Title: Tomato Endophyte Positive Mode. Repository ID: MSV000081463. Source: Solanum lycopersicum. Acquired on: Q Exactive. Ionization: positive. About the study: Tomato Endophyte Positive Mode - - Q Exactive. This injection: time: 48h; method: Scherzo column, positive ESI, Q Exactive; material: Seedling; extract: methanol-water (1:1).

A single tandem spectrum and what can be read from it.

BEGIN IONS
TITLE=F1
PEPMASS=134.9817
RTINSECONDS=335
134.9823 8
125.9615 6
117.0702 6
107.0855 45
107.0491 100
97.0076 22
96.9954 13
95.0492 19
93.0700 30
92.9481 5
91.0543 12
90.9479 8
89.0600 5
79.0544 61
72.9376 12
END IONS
Ion formula probably CH5NaO4P+. Another ion of the same compound would help confirm this. Much of the strong signal is not assigned to this ion.
